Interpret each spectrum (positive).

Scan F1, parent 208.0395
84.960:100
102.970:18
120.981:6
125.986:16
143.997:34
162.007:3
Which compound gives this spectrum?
Likely calcium adduct ion: CaC7H10N3O2+. RT = 797 s

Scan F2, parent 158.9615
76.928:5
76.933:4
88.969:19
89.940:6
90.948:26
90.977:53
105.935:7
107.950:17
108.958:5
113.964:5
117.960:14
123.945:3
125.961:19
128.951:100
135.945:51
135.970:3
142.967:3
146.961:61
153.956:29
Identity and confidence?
Reads as inorganic or metal-containing ion. RT = 798 s

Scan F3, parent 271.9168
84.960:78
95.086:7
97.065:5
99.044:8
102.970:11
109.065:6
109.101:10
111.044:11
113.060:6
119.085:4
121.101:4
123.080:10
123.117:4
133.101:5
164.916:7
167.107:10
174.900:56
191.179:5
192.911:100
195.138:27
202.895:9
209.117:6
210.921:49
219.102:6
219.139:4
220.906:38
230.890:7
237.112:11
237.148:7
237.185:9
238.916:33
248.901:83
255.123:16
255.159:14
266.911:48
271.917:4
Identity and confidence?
Reads as inorganic or metal-containing ion. RT = 801 s

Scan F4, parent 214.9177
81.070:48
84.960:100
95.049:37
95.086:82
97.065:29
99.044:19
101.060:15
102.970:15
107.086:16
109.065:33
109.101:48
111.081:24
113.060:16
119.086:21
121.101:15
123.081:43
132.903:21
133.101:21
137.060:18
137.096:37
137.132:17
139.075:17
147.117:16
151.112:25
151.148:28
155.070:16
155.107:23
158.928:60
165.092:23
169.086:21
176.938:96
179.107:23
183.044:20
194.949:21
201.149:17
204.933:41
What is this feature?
Reads as inorganic or metal-containing ion. A better scan would help confirm this. RT = 802 s

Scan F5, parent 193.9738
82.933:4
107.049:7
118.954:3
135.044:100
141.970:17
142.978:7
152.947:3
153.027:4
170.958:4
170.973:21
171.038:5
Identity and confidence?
Reads as inorganic or metal-containing ion. RT = 805 s

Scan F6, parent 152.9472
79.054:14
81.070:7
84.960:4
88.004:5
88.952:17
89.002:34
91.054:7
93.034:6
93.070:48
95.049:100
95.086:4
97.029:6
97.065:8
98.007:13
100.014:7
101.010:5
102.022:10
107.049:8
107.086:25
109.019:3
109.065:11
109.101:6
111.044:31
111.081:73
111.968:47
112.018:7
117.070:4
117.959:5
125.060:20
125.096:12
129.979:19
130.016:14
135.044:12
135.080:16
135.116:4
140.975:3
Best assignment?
No confident formula. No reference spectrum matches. RT = 806 s

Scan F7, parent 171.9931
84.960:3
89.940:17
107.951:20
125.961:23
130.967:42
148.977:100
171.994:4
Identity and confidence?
Reads as inorganic or metal-containing ion. RT = 807 s

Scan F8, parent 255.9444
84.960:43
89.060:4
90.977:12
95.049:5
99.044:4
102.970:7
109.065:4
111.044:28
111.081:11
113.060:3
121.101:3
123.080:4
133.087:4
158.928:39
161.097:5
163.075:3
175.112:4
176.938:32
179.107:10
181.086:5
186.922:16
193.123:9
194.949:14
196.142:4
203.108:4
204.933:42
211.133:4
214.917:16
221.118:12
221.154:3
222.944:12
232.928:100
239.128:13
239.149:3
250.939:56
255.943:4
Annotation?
Reads as inorganic or metal-containing ion. A better scan would help confirm this. RT = 807 s

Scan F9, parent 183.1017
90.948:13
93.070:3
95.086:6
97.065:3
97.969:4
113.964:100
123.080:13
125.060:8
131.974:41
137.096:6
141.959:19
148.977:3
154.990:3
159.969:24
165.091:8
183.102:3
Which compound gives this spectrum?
Reads as inorganic or metal-containing ion. RT = 810 s

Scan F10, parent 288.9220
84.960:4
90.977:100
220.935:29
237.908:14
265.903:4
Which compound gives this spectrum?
Reads as inorganic or metal-containing ion. RT = 810 s

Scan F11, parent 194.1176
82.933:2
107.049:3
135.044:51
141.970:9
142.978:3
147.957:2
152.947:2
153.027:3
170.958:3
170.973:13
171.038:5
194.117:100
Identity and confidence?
The ion is C11H16NO2+. A better scan would help confirm this. RT = 814 s.
Peak formulas, by exact mass: 107.049 = C7H7O+ (C4H9NO lost); 135.044 = C8H7O2+ (C3H9N lost); 194.117 = precursor
Chance of each structure for C11H16NO2 [M]+: (4-carboxyphenyl)methyl-trimethylazanium, C[N+](C)(C)Cc1ccc(C(=O)O)cc1: 39%; other: 61%

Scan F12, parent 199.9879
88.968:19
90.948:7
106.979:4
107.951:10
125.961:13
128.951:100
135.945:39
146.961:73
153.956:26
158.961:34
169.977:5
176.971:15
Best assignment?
Reads as inorganic or metal-containing ion. RT = 817 s

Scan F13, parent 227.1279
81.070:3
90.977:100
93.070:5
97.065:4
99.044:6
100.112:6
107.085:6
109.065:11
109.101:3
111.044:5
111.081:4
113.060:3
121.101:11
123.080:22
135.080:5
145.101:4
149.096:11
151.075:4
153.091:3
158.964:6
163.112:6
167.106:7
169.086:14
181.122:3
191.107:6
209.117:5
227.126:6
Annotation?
Ion C12H19O4+, likely [M+H]+ of C12H18O4; structure open. Much of the strong signal is not assigned to this ion. RT = 825 s

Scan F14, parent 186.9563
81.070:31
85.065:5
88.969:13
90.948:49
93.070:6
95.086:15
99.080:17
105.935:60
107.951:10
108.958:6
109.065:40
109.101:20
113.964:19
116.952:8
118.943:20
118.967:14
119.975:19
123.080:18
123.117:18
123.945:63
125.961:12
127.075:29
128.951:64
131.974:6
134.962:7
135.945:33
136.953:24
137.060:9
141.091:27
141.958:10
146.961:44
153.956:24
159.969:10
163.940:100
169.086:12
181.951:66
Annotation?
Reads as inorganic or metal-containing ion. RT = 828 s

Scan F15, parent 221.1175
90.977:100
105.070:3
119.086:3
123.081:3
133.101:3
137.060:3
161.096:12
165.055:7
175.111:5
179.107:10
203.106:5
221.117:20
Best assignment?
The ion is C13H17O3+. Much of the strong signal is not assigned to this ion. RT = 829 s

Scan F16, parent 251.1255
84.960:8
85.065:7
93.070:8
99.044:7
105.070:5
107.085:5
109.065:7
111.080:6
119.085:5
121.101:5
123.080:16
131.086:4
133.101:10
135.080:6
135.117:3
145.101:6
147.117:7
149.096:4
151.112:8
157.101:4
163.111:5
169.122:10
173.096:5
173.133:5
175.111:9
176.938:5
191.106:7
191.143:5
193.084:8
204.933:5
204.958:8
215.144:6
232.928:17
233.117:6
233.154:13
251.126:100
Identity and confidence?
Ion C12H20NaO4+, likely [M+Na]+ of C12H20O4; structure open. RT = 830 s.
Peak formulas, by exact mass: 85.065 = C5H9O+; 93.070 = C7H9+; 99.044 = C5H7O2+; 105.070 = C8H9+; 107.085 = C8H11+; 109.065 = C7H9O+; 111.080 = C7H11O+; 119.085 = C9H11+; 131.086 = C10H11+; 133.101 = C10H13+; 135.080 = C9H11O+; 135.117 = C10H15+; 145.101 = C11H13+; 147.117 = C11H15+; 149.096 = C10H13O+; 151.112 = C10H15O+; 157.101 = C12H13+ (H7NaO4 lost); 163.111 = C11H15O+ (CH5NaO3 lost); 169.122 = C10H17O2+ (C2H3NaO2 lost); 173.096 = C12H13O+ (H7NaO3 lost); 175.111 = C12H15O+ (H5NaO3 lost); 191.106 = C12H15O2+ (H5NaO2 lost); 193.084 = C9H14NaO3+ (C3H6O lost); 251.126 = precursor

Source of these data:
Source given for the study: environmental samples
Acquired on: Q Exactive
Study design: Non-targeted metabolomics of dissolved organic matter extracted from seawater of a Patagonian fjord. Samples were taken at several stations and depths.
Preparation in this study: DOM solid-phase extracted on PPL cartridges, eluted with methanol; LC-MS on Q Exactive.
Extract: PPL solid-phase extraction, methanol
Material: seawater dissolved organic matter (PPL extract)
Setting: water depth 2 m
Study: DOM - Patagonia Fjord
